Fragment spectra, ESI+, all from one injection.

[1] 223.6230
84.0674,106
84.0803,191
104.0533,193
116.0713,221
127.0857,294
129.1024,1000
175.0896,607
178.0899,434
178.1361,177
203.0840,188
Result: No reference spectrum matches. No confident formula. Retention time: 56 s.

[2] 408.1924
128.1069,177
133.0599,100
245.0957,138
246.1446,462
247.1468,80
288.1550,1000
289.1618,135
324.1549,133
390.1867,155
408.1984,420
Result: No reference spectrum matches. Formula candidates: C20H30N3O4S+, score 0.15. Mass differences fit H2O to 390.1867, C6H10O5 to 246.1446. Retention time: 61 s.

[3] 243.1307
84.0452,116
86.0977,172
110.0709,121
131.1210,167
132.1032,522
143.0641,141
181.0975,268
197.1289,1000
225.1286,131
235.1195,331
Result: Ion C11H19N2O4+, likely [M+H]+ of C11H18N2O4; structure open. Likely class: Carboxylic acids and derivatives. Retention time: 62 s.
Possible structures for C11H18N2O4 [M+H]+ (probability): Pyroglutamylleucine, CC(C)CC(NC(=O)C1CCC(=O)N1)C(=O)O, p=39% | PyroglutamylIsoleucine, CCC(C)C(NC(=O)C1CCC(=O)N1)C(=O)O, p=15% | other, p=46%
Assigned peaks: 84.0452 = C4H6NO+ | 86.0977 = C5H12N+ | 132.1032 = C6H14NO2+ | 181.0975 = C9H13N2O2+ (loss of C2H6O2) | 197.1289 = C10H17N2O2+ (loss of CH2O2)

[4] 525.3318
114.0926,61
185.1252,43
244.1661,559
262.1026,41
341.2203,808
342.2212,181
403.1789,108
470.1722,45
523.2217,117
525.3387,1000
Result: Ion formula probably C25H45N6O6+. This spectrum alone may not be enough to confirm it. Retention time: 62 s.
Assigned peaks: 114.0926 = C6H12NO+ | 244.1661 = C11H22N3O3+ | 262.1026 = C9H16N3O6+ | 341.2203 = C16H29N4O4+ | 525.3387 = precursor

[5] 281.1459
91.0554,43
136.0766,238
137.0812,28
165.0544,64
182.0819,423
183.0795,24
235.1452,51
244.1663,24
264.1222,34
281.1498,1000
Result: Ion C14H21N2O4+, likely [M+H]+ of C14H20N2O4; structure open. Likely class: Carboxylic acids and derivatives. Retention time: 66 s.
Possible structures for C14H20N2O4 [M+H]+ (probability): 2-(5-aminopentanoylamino)-3-(4-hydroxyphenyl)propanoic acid, NCCCCC(=O)NC(Cc1ccc(O)cc1)C(=O)O, p=15% | CC(N)C(C)C(=O)NC(Cc1ccc(O)cc1)C(=O)O, p=8% | Val-Tyr, CC(C)C(N)C(=O)NC(Cc1ccc(O)cc1)C(=O)O, p=7% | 2-(4-aminopentanoylamino)-3-(4-hydroxyphenyl)propanoic acid, CC(N)CCC(=O)NC(Cc1ccc(O)cc1)C(=O)O, p=6% | CCNCCC(=O)NC(Cc1ccc(O)cc1)C(=O)O, p=6% | other, p=58%
Assigned peaks: 91.0554 = C7H7+ | 136.0766 = C8H10NO+ | 165.0544 = C9H9O3+ | 182.0819 = C9H12NO3+ (loss of C5H9NO) | 183.0795 = C13H11O+ (loss of CH10N2O3) | 235.1452 = C13H19N2O2+ (loss of CH2O2) | 264.1222 = C14H18NO4+ (loss of NH3) | 281.1498 = precursor

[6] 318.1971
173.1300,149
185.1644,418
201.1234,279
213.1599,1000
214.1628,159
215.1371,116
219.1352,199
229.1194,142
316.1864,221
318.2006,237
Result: Tentatively Val-Ile-Ser, CCC(C)C(NC(=O)C(N)C(C)C)C(=O)NC(CO)C(=O)O or a related isomer (C14H27N3O5, [M+H]+). Retention time: 67 s.
Assigned peaks: 173.1300 = C8H17N2O2+ | 185.1644 = C10H21N2O+ | 201.1234 = C9H17N2O3+ | 213.1599 = C11H21N2O2+ | 219.1352 = C9H19N2O4+ (loss of C5H9NO) | 229.1194 = C10H17N2O4+ (loss of C4H11NO) | 318.2006 = precursor

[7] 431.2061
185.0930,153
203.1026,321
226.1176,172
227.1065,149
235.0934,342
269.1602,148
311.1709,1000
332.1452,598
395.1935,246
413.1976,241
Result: Ion C18H31N4O8+, likely [M+H]+ of C18H30N4O8; structure open. This scan alone may not settle the call. Retention time: 67 s.
Possible structures for C18H30N4O8 [M+H]+ (probability): CC(C)CC(NC(=O)C(Cc1c[nH]cn1)NCC1(O)OC(CO)C(O)C1O)C(=O)O (in silico), p=7% | CC(C)CC(NC(=O)C(Cc1cnc[nH]1)NC1OC(CO)C(O)C(O)C1O)C(=O)O, p=4% | other, p=89%
Assigned peaks: 185.0930 = C8H13N2O3+ | 203.1026 = C8H15N2O4+ | 226.1176 = C10H16N3O3+ | 227.1065 = C15H15O2+ | 235.0934 = C8H15N2O6+ | 332.1452 = C13H22N3O7+ (loss of C5H9NO) | 395.1935 = C18H27N4O6+ (loss of 2 H2O)

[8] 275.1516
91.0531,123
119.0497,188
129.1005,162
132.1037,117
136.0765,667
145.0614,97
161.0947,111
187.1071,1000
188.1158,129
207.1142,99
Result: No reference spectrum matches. No confident formula. By mass alone: 132.1037 C6H14NO2+. Retention time: 67 s.

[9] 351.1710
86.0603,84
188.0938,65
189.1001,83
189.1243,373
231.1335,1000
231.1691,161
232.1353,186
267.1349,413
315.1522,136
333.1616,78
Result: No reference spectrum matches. No confident formula. Mass differences fit 2 H2O to 315.1522. By mass alone: 86.0603 C4H8NO+. Retention time: 69 s.

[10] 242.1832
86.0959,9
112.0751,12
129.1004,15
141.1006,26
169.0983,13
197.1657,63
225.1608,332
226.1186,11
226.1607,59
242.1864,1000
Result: Ion C12H24N3O2+, likely [M+H]+ of C12H23N3O2; structure open. Retention time: 71 s.
Possible structures for C12H23N3O2 [M+H]+ (probability): 3-(4-aminobutyl)-6-(2-methylpropyl)piperazine-2,5-dione, CC(C)CC1NC(=O)C(CCCCN)NC1=O, p=40% | 3-(4-aminobutyl)-6-[(2S)-butan-2-yl]piperazine-2,5-dione, CCC(C)C1NC(=O)C(CCCCN)NC1=O (in silico), p=10% | other, p=50%
Assigned peaks: 197.1657 = C11H21N2O+ (loss of CH3NO) | 225.1608 = C12H21N2O2+ (loss of NH3) | 242.1864 = precursor

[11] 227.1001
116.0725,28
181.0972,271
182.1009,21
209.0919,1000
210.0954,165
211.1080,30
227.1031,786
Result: Ion formula probably C10H15N2O4+. This scan alone may not settle the call. Retention time: 73 s.
Assigned peaks: 181.0972 = C9H13N2O2+ (loss of CH2O2) | 209.0919 = C10H13N2O3+ (loss of H2O) | 227.1031 = precursor

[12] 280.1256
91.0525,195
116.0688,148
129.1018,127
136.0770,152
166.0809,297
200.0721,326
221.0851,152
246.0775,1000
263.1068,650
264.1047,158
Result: Ion formula probably C13H18N3O4+. This scan alone may not settle the call. Much of the strong signal is not assigned to this ion. Retention time: 74 s.

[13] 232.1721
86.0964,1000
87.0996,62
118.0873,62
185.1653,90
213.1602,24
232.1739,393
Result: Tentatively H-Ile-Val-OH, CCC(C)C(N)C(=O)NC(C(=O)O)C(C)C or a related isomer (C11H22N2O3, [M+H]+). Likely class: Carboxylic acids and derivatives. The selected precursor is its M+1 isotope peak. Retention time: 75 s.

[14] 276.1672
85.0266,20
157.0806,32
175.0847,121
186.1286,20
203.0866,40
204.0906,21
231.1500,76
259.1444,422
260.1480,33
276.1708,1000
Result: Ion C15H22N3O2+, likely [M+H]+ of C15H21N3O2; structure open. This scan alone may not settle the call. Retention time: 76 s.
Assigned peaks: 186.1286 = C13H16N+ (loss of C2H6N2O2) | 231.1500 = C14H19N2O+ (loss of CH3NO) | 259.1444 = C15H19N2O2+ (loss of NH3) | 276.1708 = precursor

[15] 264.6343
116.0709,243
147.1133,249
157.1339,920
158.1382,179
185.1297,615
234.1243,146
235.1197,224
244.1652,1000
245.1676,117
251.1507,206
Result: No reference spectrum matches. No confident formula. Retention time: 77 s.

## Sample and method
Acquired on: maXis
Preparation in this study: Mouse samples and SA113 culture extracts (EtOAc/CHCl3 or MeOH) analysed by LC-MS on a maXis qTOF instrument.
Sample metadata: run type: medium control; strain: SA113; extract: methanol
Dataset: Staphylococcus aureus SA113 - Mice atopic dermatitis experiments
Keywords: atopic dermatitis, Staphylococcus aureus
